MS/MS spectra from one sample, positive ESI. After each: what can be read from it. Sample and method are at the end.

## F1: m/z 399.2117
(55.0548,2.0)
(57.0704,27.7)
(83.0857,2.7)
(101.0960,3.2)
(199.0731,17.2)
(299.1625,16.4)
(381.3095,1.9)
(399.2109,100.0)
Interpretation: Small ions: 101.0960 C6H13O+, 83.0857 C6H11+. No confident formula. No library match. Eluted at 622 s.

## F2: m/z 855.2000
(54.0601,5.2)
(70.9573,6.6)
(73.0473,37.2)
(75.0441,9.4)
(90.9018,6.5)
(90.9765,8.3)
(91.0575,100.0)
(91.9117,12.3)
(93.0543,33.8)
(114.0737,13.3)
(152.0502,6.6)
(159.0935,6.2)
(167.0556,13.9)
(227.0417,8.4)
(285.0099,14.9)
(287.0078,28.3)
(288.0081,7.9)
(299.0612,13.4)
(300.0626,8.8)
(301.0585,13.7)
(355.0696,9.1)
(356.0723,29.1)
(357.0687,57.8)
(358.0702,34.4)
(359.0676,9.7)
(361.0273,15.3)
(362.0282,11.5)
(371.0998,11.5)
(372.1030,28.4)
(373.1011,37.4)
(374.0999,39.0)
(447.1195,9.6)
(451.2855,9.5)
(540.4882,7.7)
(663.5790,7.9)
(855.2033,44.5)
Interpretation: Small ions: 93.0543 C3H9O3+, 75.0441 C3H7O2+. No confident formula. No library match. Eluted at 689 s.

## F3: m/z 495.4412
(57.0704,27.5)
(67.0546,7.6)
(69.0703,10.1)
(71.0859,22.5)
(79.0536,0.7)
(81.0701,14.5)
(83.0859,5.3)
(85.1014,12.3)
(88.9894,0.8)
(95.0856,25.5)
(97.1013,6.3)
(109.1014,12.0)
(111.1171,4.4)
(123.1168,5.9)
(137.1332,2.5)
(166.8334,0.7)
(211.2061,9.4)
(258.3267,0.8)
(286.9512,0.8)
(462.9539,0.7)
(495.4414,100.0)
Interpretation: Ion formula probably C31H59O4+. Eluted at 603 s.
Annotated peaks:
  57.0704 C4H9+
  67.0546 C5H7+
  69.0703 C5H9+
  71.0859 C5H11+
  81.0701 C6H9+
  83.0859 C6H11+
  85.1014 C6H13+
  95.0856 C7H11+
  97.1013 C7H13+
  109.1014 C8H13+
  111.1171 C8H15+
  123.1168 C9H15+
  137.1332 C10H17+
  211.2061 C14H27O+
  495.4414 C31H59O4+ (precursor)

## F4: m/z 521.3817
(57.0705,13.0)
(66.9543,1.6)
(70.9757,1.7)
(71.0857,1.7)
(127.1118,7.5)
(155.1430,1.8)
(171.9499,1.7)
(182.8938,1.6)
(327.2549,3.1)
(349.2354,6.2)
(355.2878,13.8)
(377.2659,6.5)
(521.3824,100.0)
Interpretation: Ion formula C29H54NaO6+; adduct and structure open. Class: Glycerolipids. Eluted at 679 s.
Annotated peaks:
  57.0705 C4H9+
  71.0857 C5H11+
  127.1118 C8H15O+
  155.1430 C10H19O+
  349.2354 C19H34NaO4+ (C10H20O2 lost)
  377.2659 C21H38NaO4+ (C8H16O2 lost)
  521.3824 C29H54NaO6+ (precursor)

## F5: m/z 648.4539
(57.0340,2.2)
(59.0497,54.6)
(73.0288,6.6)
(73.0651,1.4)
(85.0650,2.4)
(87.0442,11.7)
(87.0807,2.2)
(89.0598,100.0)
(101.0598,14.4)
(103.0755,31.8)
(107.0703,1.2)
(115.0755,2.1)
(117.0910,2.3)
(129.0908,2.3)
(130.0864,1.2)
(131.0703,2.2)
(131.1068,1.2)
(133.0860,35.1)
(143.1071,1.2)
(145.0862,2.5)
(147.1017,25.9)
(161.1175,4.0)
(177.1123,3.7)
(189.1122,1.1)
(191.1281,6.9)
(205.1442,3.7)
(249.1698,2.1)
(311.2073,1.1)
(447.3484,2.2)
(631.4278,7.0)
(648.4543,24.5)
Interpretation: Likely formula C30H62O13 ([M+NH4]+, ion C30H66NO13+). Class: Organooxygen compounds. Eluted at 320 s.
Annotated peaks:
  59.0497 C3H7O+
  73.0288 C3H5O2+
  87.0442 C4H7O2+
  89.0598 C4H9O2+
  101.0598 C5H9O2+
  103.0755 C5H11O2+
  147.1017 C7H15O3+
  191.1281 C9H19O4+
  631.4278 C30H63O13+ (NH3 lost)
  648.4543 C30H66NO13+ (precursor)

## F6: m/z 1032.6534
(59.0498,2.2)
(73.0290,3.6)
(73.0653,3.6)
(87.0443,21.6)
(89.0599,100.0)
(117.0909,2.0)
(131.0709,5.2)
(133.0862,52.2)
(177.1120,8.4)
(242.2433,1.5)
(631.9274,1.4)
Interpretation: Small ions: 131.0709 C6H11O3+, 89.0599 C4H9O2+, 87.0443 C4H7O2+. Commonly read as 89.0599 (polyethylene glycol unit), though other structures fit. No confident formula. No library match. Eluted at 293 s.

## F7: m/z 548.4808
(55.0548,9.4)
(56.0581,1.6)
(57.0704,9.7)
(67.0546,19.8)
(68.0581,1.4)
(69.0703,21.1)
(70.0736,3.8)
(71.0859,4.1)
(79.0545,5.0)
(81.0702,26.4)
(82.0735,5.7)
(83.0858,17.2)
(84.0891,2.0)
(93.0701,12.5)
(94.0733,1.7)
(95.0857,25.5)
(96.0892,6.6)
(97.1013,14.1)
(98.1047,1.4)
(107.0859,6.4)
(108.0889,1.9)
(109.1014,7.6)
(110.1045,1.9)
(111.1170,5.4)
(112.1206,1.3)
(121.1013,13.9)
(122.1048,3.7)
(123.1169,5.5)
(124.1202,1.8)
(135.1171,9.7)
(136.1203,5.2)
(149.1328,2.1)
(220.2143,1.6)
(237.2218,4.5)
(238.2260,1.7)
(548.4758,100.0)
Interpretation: Small ions: 149.1328 C11H17+, 135.1171 C10H15+, 123.1169 C9H15+, 121.1013 C9H13+, 111.1170 C8H15+, 109.1014 C8H13+, 107.0859 C8H11+, 97.1013 C7H13+, 95.0857 C7H11+, 93.0701 C7H9+, 83.0858 C6H11+, 81.0702 C6H9+, 79.0545 C6H7+, 71.0859 C5H11+, 69.0703 C5H9+, 67.0546 C5H7+. Formula candidates: C31H67NO4P+, score 0.10. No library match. Eluted at 592 s.

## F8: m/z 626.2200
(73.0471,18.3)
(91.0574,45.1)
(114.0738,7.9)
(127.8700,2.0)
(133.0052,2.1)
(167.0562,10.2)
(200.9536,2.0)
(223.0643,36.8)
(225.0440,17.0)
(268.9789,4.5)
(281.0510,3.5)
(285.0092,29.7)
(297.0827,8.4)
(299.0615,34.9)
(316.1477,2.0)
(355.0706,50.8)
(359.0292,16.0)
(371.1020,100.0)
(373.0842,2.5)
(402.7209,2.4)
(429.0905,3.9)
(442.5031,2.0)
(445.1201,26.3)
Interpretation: Likely siloxane background ion. Eluted at 678 s.

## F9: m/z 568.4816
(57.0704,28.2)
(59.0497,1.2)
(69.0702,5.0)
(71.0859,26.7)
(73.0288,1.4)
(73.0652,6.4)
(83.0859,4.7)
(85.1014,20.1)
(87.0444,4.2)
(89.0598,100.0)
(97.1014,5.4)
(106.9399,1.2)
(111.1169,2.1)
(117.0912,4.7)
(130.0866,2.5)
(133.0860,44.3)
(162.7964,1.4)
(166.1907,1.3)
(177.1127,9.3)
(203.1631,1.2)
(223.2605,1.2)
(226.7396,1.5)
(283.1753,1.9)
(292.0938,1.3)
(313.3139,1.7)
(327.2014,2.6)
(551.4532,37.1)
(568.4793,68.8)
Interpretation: Small ions: 97.1014 C7H13+, 89.0598 C4H9O2+, 85.1014 C6H13+, 73.0652 C4H9O+, 71.0859 C5H11+, 69.0702 C5H9+, 57.0704 C4H9+. Commonly read as 89.0598 (polyethylene glycol unit), though other structures fit. No confident formula. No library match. Eluted at 638 s.

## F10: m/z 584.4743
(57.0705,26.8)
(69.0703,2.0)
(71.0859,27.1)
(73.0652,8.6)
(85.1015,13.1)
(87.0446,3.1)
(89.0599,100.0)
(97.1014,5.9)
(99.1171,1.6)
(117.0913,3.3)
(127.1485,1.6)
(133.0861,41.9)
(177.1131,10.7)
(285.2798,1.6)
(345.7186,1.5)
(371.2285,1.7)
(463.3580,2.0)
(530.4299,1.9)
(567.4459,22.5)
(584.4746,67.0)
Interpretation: [M+NH4]+ of C30H62O9; a weak lead is CCCCCCCCCCCCCCOCCOCCOCCOCCOCCOCCOCCOCCO or something close to it. Class: Organooxygen compounds. Eluted at 614 s.
Ranked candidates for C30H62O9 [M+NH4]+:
  CCCCCCCCCCCCCCOCCOCCOCCOCCOCCOCCOCCOCCO 0.60
  none of these 0.40
Annotated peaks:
  57.0705 C4H9+
  71.0859 C5H11+
  73.0652 C4H9O+
  85.1015 C6H13+
  89.0599 C4H9O2+
  97.1014 C7H13+
  567.4459 C30H63O9+ (NH3 lost)
  584.4746 C30H66NO9+ (precursor)

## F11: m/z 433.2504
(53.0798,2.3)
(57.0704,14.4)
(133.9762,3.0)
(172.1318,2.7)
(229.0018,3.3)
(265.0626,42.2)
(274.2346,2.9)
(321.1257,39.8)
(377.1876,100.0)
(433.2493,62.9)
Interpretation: Likely formula C25H37O4P ([M+H]+, ion C25H38O4P+). This scan alone may not settle the call. Eluted at 649 s.
Annotated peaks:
  57.0704 C4H9+
  265.0626 C13H14O4P+ (C12H24 lost)
  321.1257 C17H22O4P+ (C8H16 lost)
  377.1876 C21H30O4P+ (C4H8 lost)
  433.2493 C25H38O4P+ (precursor)

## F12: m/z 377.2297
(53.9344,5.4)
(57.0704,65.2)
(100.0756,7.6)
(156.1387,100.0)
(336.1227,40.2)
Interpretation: Small ions: 156.1387 C9H18NO+, 100.0756 C5H10NO+. No confident formula. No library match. Eluted at 621 s.

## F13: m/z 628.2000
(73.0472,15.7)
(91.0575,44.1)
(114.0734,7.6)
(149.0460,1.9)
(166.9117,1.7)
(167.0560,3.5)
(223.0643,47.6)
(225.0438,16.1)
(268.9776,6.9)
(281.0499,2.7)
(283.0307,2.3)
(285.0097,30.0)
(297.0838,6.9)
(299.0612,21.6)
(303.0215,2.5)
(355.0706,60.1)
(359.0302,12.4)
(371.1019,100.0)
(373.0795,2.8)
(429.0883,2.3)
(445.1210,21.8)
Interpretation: Likely siloxane background ion. Eluted at 639 s.

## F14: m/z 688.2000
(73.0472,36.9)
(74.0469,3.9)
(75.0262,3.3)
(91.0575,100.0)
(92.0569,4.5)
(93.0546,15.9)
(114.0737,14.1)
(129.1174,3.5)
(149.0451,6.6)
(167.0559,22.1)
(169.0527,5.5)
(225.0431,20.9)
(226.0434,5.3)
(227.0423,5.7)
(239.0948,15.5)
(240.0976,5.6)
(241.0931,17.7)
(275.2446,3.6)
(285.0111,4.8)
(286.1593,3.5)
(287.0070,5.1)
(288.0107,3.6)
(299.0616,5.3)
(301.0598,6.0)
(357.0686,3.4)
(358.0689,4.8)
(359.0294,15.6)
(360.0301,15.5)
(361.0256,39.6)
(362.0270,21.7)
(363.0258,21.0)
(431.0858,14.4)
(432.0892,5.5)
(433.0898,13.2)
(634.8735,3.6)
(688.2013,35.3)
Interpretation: Small ions: 149.0451 C5H9O5+, 93.0546 C3H9O3+. No confident formula. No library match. Eluted at 662 s.

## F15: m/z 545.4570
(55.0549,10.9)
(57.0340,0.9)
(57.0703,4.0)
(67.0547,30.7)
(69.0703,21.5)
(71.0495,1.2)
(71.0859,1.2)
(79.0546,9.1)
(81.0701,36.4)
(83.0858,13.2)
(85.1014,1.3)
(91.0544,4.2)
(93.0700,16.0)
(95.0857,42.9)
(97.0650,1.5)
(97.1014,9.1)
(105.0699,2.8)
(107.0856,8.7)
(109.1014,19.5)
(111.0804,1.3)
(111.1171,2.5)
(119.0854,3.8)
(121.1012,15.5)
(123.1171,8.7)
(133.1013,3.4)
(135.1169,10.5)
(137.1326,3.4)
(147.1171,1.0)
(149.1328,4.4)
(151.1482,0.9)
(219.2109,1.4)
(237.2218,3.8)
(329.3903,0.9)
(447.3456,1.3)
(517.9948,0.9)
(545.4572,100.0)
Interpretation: Ion formula probably C35H61O4+. Eluted at 581 s.
Annotated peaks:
  55.0549 C4H7+
  57.0703 C4H9+
  67.0547 C5H7+
  69.0703 C5H9+
  79.0546 C6H7+
  81.0701 C6H9+
  83.0858 C6H11+
  91.0544 C7H7+
  93.0700 C7H9+
  95.0857 C7H11+
  97.1014 C7H13+
  105.0699 C8H9+
  107.0856 C8H11+
  109.1014 C8H13+
  111.1171 C8H15+
  119.0854 C9H11+
  121.1012 C9H13+
  123.1171 C9H15+
  135.1169 C10H15+
  137.1326 C10H17+
  149.1328 C11H17+
  237.2218 C16H29O+
  545.4572 C35H61O4+ (precursor)

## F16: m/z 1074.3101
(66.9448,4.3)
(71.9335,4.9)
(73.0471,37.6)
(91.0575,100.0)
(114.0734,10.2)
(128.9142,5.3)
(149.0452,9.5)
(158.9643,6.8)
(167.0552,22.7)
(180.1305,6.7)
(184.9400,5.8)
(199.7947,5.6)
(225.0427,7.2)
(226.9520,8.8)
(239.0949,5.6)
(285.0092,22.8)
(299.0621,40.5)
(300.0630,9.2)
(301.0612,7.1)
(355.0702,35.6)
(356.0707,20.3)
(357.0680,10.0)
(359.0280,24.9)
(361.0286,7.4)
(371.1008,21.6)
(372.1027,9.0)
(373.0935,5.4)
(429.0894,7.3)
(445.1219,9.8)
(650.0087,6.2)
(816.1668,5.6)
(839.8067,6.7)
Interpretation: Likely siloxane background ion. Eluted at 743 s.

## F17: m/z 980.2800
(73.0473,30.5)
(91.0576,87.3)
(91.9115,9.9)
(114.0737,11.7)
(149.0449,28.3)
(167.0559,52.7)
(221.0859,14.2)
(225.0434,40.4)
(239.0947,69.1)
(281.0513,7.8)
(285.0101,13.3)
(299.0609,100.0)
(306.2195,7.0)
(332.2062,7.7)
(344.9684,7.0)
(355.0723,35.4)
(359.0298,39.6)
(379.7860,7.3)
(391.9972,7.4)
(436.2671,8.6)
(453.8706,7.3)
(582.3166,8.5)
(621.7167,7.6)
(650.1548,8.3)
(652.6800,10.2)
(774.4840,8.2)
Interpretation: Likely siloxane background ion. Eluted at 665 s.

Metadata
Listed for the study as a whole: Phaeomoniella chlamydospora, Phaeoacremonium aleophilum, Eutypa lata
Acquired on: Q Exactive
Sample metadata: material: fungal culture extract
Title: Fungal Siderophores
